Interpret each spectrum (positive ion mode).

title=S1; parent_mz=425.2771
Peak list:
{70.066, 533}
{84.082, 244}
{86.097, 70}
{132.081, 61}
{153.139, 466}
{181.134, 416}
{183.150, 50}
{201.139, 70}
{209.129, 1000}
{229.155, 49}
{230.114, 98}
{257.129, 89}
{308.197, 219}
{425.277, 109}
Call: C21H37N4O5+; most likely C21H36N4O5 as [M+H]+. No structure assigned. It comes off at 9.0 min.
Peak formulas, by exact mass: 70.066 = C4H8N+; 84.082 = C5H10N+; 86.097 = C5H12N+; 132.081 = C9H10N+; 153.139 = C9H17N2+; 181.134 = C10H17N2O+; 183.150 = C10H19N2O+; 201.139 = C13H17N2+; 209.129 = C11H17N2O2+; 229.155 = C11H21N2O3+; 230.114 = C9H16N3O4+; 308.197 = C16H26N3O3+; 425.277 = C21H37N4O5+ (precursor)

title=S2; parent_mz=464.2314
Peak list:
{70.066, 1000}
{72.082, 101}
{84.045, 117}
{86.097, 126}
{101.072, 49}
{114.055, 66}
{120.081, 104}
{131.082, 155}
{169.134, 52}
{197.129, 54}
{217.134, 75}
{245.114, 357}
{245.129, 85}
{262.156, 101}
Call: Fragments with one fitting formula: 169.134 C9H17N2O+, 131.082 C5H11N2O2+, 120.081 C8H10N+, 114.055 C5H8NO2+, 86.097 C5H12N+, 84.045 C4H6NO+. No formula scored well. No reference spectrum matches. It comes off at 9.0 min.

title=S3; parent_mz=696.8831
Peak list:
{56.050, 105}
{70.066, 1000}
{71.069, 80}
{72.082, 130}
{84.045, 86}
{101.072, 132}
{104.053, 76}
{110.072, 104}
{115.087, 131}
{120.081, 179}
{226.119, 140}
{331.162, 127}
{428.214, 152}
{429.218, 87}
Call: Fragments with one fitting formula: 120.081 C8H10N+, 115.087 C5H11N2O+, 110.072 C5H8N3+, 101.072 C4H9N2O+, 84.045 C4H6NO+. Commonly read as 120.081 (phenylalanine immonium), though other structures fit. No formula scored well. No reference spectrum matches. It comes off at 9.1 min.

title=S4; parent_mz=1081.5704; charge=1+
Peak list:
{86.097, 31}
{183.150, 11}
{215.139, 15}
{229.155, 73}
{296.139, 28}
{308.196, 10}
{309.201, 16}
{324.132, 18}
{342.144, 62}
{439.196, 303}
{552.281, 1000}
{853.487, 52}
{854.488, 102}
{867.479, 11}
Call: Best ion formula, uncertain: C54H78N10NaO12+. Some main peaks are unassigned, so the spectrum may be mixed. It comes off at 9.3 min.

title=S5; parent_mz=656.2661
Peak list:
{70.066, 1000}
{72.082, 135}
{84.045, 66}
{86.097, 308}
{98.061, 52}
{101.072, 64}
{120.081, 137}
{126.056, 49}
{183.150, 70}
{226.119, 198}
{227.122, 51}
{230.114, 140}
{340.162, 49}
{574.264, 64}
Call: Fragments with one fitting formula: 120.081 C8H10N+, 101.072 C4H9N2O+, 98.061 C5H8NO+, 86.097 C5H12N+, 84.045 C4H6NO+. Commonly read as 86.097 (leucine or isoleucine immonium), though other structures fit. No formula scored well. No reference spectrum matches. It comes off at 9.3 min.

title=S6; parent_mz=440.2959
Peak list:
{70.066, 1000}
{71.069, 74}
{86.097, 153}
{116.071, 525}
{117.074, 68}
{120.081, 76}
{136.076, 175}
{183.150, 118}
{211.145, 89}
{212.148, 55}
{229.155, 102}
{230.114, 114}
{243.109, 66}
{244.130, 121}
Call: C22H39N4O5+; most likely C22H38N4O5 as [M+H]+. No structure assigned. What was isolated is the M+1 isotope of that ion. It comes off at 9.5 min.

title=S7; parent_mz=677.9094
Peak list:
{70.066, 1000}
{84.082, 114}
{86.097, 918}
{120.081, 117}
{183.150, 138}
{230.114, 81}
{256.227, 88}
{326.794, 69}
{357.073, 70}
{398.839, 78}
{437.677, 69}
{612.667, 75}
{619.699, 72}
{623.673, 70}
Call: Fragments with one fitting formula: 120.081 C8H10N+, 86.097 C5H12N+. Commonly read as 86.097 (leucine or isoleucine immonium), though other structures fit. No formula scored well. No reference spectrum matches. It comes off at 9.6 min.

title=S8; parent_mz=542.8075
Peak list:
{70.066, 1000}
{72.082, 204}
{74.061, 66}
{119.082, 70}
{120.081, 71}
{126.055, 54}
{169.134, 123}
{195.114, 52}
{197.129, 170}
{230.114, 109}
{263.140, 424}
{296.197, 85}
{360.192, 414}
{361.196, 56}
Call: Fragments with one fitting formula: 169.134 C9H17N2O+, 126.055 C6H8NO2+, 120.081 C8H10N+, 119.082 C4H11N2O2+. No formula scored well. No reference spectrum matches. It comes off at 10.4 min.

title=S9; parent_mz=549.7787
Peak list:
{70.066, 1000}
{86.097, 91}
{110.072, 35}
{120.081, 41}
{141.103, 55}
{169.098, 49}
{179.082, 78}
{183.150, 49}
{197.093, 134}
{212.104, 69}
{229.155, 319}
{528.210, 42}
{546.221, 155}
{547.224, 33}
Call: Fragments with one fitting formula: 141.103 C7H13N2O+, 86.097 C5H12N+. No formula scored well. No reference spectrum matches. It comes off at 10.4 min.

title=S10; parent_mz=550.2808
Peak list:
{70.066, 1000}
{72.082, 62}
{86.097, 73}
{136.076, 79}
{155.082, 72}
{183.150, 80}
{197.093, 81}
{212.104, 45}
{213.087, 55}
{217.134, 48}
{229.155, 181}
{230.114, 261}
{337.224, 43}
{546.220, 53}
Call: Fragments with one fitting formula: 155.082 C7H11N2O2+, 136.076 C8H10NO+, 86.097 C5H12N+. No formula scored well. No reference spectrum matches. It comes off at 10.5 min.

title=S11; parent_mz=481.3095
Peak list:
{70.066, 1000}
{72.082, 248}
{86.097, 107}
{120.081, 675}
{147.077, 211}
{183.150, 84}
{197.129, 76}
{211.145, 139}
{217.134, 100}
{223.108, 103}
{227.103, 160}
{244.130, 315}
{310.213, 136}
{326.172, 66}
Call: Fragments with one fitting formula: 147.077 C5H11N2O3+, 120.081 C8H10N+, 86.097 C5H12N+. Commonly read as 120.081 (phenylalanine immonium), though other structures fit. No formula scored well. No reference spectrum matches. It comes off at 10.5 min.

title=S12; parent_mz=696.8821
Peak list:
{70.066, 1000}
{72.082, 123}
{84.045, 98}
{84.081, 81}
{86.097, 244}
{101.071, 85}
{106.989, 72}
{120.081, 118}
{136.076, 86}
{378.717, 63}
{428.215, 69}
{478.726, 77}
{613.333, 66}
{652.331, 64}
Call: Fragments with one fitting formula: 136.076 C8H10NO+, 120.081 C8H10N+, 101.071 C4H9N2O+, 86.097 C5H12N+, 84.081 C5H10N+, 84.045 C4H6NO+. Commonly read as 86.097 (leucine or isoleucine immonium), though other structures fit. No formula scored well. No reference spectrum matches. It comes off at 10.5 min.

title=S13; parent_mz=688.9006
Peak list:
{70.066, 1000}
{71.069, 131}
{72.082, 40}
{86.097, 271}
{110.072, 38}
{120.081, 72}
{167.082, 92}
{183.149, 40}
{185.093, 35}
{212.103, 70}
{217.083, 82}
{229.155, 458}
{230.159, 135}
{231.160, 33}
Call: Fragments with one fitting formula: 167.082 C8H11N2O2+, 120.081 C8H10N+, 86.097 C5H12N+. Commonly read as 86.097 (leucine or isoleucine immonium), though other structures fit. No formula scored well. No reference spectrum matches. It comes off at 10.5 min.

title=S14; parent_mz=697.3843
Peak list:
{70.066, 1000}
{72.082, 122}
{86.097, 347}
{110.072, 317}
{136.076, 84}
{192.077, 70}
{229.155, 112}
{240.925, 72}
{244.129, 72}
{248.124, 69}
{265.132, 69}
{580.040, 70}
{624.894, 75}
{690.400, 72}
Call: Fragments with one fitting formula: 136.076 C8H10NO+, 110.072 C5H8N3+, 86.097 C5H12N+. Commonly read as 110.072 (histidine immonium), 86.097 (leucine or isoleucine immonium), though other structures fit. No formula scored well. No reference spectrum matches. It comes off at 10.5 min.

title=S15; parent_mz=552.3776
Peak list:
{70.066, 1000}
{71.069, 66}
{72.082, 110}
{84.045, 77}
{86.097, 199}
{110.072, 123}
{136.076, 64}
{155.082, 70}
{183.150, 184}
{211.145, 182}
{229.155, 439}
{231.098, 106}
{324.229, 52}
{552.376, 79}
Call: C28H50N5O6+; most likely C28H49N5O6 as [M+H]+. No structure assigned. It comes off at 10.6 min.
Possible structures for C28H49N5O6 [M+H]+ (probability): CC(C)CC(N)C(=O)N1CCCC1C(=O)NC(CC(C)C)C(=O)N1CCCC1C(=O)NC(CC(C)C)C(=O)O (23%); CCC(C)C(N)C(=O)N1CCCC1C(=O)NC(C(=O)N1CCCC1C(=O)NC(C(=O)O)C(C)CC)C(C)CC (in silico) (8%); other (69%)
Peak formulas, by exact mass: 70.066 = C4H8N+; 72.082 = C4H10N+; 84.045 = C4H6NO+; 86.097 = C5H12N+; 110.072 = C5H8N3+; 136.076 = C8H10NO+; 155.082 = C7H11N2O2+; 183.150 = C10H19N2O+; 211.145 = C11H19N2O2+; 229.155 = C11H21N2O3+; 231.098 = C9H15N2O5+; 324.229 = C17H30N3O3+; 552.376 = C28H50N5O6+ (precursor)

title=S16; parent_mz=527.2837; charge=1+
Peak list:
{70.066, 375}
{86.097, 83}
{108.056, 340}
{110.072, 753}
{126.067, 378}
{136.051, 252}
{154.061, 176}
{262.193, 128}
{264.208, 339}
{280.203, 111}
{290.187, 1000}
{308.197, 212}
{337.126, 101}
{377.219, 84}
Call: Fragments with one fitting formula: 154.061 C6H8N3O2+, 126.067 C5H8N3O+, 110.072 C5H8N3+, 108.056 C5H6N3+, 86.097 C5H12N+. Commonly read as 110.072 (histidine immonium), though other structures fit. Candidate ion formulas, none certain: C23H39N6O8+ (91% of fragment height). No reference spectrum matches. It comes off at 10.7 min.

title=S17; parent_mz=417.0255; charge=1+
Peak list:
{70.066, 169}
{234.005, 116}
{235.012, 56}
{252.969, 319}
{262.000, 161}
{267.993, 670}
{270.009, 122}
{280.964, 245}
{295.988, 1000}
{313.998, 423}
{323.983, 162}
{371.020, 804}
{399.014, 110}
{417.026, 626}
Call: Neutral losses: CH2O2 to 371.020. No formula scored well. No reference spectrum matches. It comes off at 10.7 min.

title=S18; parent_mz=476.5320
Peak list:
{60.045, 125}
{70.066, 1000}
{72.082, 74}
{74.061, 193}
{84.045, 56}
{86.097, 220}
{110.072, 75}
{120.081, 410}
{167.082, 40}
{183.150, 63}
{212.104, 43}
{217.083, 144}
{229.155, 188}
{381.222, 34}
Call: Fragments with one fitting formula: 120.081 C8H10N+, 110.072 C5H8N3+, 86.097 C5H12N+, 84.045 C4H6NO+. Commonly read as 120.081 (phenylalanine immonium), 86.097 (leucine or isoleucine immonium), though other structures fit. No formula scored well. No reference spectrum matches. It comes off at 10.8 min.

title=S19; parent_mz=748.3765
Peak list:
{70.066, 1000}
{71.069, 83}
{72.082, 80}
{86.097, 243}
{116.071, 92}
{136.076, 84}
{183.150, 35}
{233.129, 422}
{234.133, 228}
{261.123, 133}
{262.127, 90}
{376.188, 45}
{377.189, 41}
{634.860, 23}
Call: Best ion formula, uncertain: C39H51N6O9+. What was isolated is the M+1 isotope of that ion. It comes off at 10.8 min.

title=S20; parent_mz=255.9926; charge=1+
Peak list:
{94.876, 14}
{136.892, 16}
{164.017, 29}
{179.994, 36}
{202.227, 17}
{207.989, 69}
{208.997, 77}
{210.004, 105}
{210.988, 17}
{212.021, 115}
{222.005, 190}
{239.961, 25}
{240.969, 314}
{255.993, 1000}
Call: Best ion formula, uncertain: C10H10NOS3+. It comes off at 10.8 min.
Peak formulas, by exact mass: 164.017 = C8H6NOS+; 179.994 = C8H6NS2+; 207.989 = C9H6NOS2+; 208.997 = C9H7NOS2+•; 210.004 = C9H8NOS2+; 212.021 = C9H10NOS2+; 222.005 = C10H8NOS2+; 239.961 = C9H6NOS3+; 240.969 = C9H7NOS3+•; 255.993 = C10H10NOS3+ (precursor)

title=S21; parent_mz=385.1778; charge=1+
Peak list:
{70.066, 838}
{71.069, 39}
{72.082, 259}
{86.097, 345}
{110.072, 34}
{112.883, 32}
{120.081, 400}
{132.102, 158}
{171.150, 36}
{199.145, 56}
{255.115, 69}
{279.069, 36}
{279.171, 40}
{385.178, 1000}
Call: Best ion formula, uncertain: C21H25N2O5+. It comes off at 10.8 min.
Peak formulas, by exact mass: 70.066 = C4H8N+; 72.082 = C4H10N+; 86.097 = C5H12N+; 120.081 = C8H10N+; 132.102 = C6H14NO2+; 171.150 = C9H19N2O+; 199.145 = C10H19N2O2+; 255.115 = C15H15N2O2+; 385.178 = C21H25N2O5+ (precursor)

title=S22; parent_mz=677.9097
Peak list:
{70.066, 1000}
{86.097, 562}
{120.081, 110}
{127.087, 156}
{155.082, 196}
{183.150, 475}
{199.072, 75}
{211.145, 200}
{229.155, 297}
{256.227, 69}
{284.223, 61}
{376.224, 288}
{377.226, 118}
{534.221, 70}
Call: Fragments with one fitting formula: 155.082 C7H11N2O2+, 127.087 C6H11N2O+, 120.081 C8H10N+, 86.097 C5H12N+. Commonly read as 86.097 (leucine or isoleucine immonium), though other structures fit. No formula scored well. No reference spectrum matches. It comes off at 10.9 min.

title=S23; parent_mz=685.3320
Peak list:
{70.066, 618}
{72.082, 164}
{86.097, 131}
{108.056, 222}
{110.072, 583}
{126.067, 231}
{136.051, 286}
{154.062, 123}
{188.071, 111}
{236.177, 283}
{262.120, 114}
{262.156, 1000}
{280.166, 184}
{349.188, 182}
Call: Fragments with one fitting formula: 154.062 C6H8N3O2+, 126.067 C5H8N3O+, 110.072 C5H8N3+, 108.056 C5H6N3+, 86.097 C5H12N+. Commonly read as 110.072 (histidine immonium), though other structures fit. No formula scored well. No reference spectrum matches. It comes off at 11.0 min.

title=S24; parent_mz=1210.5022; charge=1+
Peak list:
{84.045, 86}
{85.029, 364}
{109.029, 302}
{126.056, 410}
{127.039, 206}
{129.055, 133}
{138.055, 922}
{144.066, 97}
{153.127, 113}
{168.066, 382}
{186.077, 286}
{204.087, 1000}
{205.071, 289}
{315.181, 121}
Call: Fragments with one fitting formula: 168.066 C8H10NO3+, 144.066 C6H10NO3+, 138.055 C7H8NO2+, 129.055 C6H9O3+, 127.039 C6H7O3+, 126.056 C6H8NO2+, 109.029 C6H5O2+, 85.029 C4H5O2+, 84.045 C4H6NO+. No formula scored well. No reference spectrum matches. It comes off at 11.2 min.

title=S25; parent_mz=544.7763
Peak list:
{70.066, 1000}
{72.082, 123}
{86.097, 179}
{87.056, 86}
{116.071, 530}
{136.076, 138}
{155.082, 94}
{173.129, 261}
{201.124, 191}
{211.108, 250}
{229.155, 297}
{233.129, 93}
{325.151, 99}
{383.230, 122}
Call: Fragments with one fitting formula: 173.129 C8H17N2O2+, 155.082 C7H11N2O2+, 136.076 C8H10NO+, 116.071 C5H10NO2+, 87.056 C3H7N2O+, 86.097 C5H12N+. Commonly read as 86.097 (leucine or isoleucine immonium), though other structures fit. No formula scored well. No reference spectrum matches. It comes off at 11.2 min.

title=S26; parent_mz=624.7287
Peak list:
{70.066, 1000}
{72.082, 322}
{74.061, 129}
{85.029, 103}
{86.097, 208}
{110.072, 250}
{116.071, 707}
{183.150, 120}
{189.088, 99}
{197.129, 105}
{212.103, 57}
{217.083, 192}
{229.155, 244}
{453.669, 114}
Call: Fragments with one fitting formula: 116.071 C5H10NO2+, 110.072 C5H8N3+, 85.029 C4H5O2+. Commonly read as 110.072 (histidine immonium), though other structures fit. No formula scored well. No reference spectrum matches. It comes off at 11.2 min.

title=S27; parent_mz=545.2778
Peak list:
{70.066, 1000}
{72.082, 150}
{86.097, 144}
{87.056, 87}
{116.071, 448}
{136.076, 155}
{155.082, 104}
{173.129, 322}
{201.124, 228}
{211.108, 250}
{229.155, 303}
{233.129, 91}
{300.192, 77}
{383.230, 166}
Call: Fragments with one fitting formula: 173.129 C8H17N2O2+, 155.082 C7H11N2O2+, 136.076 C8H10NO+, 116.071 C5H10NO2+, 87.056 C3H7N2O+, 86.097 C5H12N+. Commonly read as 136.076 (tyrosine immonium), though other structures fit. No formula scored well. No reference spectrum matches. It comes off at 11.2 min.

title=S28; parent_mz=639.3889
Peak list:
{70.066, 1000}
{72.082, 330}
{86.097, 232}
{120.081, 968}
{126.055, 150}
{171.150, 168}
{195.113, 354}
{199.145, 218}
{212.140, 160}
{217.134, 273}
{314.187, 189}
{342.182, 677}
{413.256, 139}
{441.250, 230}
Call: Best ion formula, uncertain: C34H51N6O6+. It comes off at 11.2 min.
Possible structures for C34H50N6O6 [M+H]+ (probability): CC(C)C1NC(=O)C(Cc2ccccc2)NC(=O)C2CCCN2C(=O)C2CCCN2C(=O)C(C(C)C)NC(=O)C(C(C)C)NC1=O (in silico) (10%); other (90%)
Peak formulas, by exact mass: 70.066 = C4H8N+; 72.082 = C4H10N+; 86.097 = C5H12N+; 120.081 = C8H10N+; 126.055 = C6H8NO2+; 171.150 = C9H19N2O+; 195.113 = C10H15N2O2+; 199.145 = C10H19N2O2+; 212.140 = C10H18N3O2+; 217.134 = C13H17N2O+; 314.187 = C18H24N3O2+; 342.182 = C19H24N3O3+; 413.256 = C23H33N4O3+; 441.250 = C24H33N4O4+

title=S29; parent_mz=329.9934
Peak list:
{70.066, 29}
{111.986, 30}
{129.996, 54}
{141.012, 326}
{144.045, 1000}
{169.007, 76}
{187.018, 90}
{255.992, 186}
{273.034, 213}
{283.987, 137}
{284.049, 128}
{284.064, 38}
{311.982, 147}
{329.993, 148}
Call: Neutral losses: H2O to 311.982, CH2O2 to 283.987, C2H2O3 to 255.992. No formula scored well. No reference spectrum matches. It comes off at 11.3 min.

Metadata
Source: Pseudomonas monteilii
Instrument: Q Exactive
Preparation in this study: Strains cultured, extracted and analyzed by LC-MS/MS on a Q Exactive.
Strain: AAU-SR45B
Title: Tiny Earth JGI strains Batch 1
